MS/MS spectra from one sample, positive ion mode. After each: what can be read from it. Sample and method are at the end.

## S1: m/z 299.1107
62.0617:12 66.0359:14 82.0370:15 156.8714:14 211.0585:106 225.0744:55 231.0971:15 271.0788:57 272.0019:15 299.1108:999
[M+Na]+ of C12H20O7, probably Triethyl citrate, CCOC(=O)CC(O)(CC(=O)OCC)C(=O)OCC. Class: Carboxylic acids and derivatives. Confidence 0.90. It comes off at 45 s.
Peaks:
- m/z 299.1108 precursor
- m/z 225.0744 C9H14NaO5+ (C3H6O2 lost)
- m/z 211.0585 C8H12NaO5+ (C4H8O2 lost)
Chance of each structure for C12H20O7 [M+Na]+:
- Triethyl citrate, CCOC(=O)CC(O)(CC(=O)OCC)C(=O)OCC (90%)
- none of these (10%)

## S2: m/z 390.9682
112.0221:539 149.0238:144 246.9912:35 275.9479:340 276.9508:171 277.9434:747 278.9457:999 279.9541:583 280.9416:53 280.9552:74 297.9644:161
Reads as inorganic or metal-containing ion. Confidence 0.80. It comes off at 87 s.

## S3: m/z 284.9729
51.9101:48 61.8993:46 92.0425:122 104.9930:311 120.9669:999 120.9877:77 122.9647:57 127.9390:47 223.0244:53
Reads as salt cluster ion (C4H9O8PNa3+). Confidence 0.97. It comes off at 76 s.

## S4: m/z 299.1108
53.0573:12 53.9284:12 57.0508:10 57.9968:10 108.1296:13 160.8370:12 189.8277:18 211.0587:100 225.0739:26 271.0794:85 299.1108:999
Tentatively Triethyl citrate, CCOC(=O)CC(O)(CC(=O)OCC)C(=O)OCC (C12H20O7, [M+Na]+). Class: Carboxylic acids and derivatives. This scan alone may not settle the call. Confidence 0.66. It comes off at 24 s.
Peaks:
- m/z 299.1108 precursor
- m/z 271.0794 C10H16NaO7+ (C2H4 lost)
- m/z 225.0739 C9H14NaO5+ (C3H6O2 lost)
- m/z 211.0587 C8H12NaO5+ (C4H8O2 lost)
Chance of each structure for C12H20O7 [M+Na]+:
- Triethyl citrate, CCOC(=O)CC(O)(CC(=O)OCC)C(=O)OCC (66%)
- none of these (34%)

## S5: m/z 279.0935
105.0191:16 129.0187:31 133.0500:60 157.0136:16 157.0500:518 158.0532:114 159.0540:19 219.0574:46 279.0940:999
Tentative composition C18H16OP+. It comes off at 14 s.

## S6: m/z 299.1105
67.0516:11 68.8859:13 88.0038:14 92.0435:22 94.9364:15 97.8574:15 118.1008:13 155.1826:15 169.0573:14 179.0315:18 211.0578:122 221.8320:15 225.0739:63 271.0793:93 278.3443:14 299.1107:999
Tentatively Triethyl citrate, CCOC(=O)CC(O)(CC(=O)OCC)C(=O)OCC (C12H20O7, [M+Na]+). This scan alone may not settle the call. Confidence 0.63. It comes off at 1 s.
Peaks:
- m/z 299.1107 precursor
- m/z 271.0793 C10H16NaO7+ (C2H4 lost)
- m/z 225.0739 C9H14NaO5+ (C3H6O2 lost)
- m/z 211.0578 C8H12NaO5+ (C4H8O2 lost)
- m/z 179.0315 C7H8NaO4+
Chance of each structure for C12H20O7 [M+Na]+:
- Triethyl citrate, CCOC(=O)CC(O)(CC(=O)OCC)C(=O)OCC (63%)
- none of these (37%)

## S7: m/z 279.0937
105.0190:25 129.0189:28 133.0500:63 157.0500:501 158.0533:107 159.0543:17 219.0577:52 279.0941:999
Tentative composition C18H16OP+. It comes off at 47 s.

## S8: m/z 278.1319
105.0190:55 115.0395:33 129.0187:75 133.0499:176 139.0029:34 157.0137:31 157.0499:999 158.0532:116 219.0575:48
Tentative composition C12H21O7+. What was isolated is the M+1 isotope of that ion. Confidence 0.70. It comes off at 77 s.

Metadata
Organism: Homo sapiens
Mass spectrometer: Q Exactive
Material: cultured cells
Dataset: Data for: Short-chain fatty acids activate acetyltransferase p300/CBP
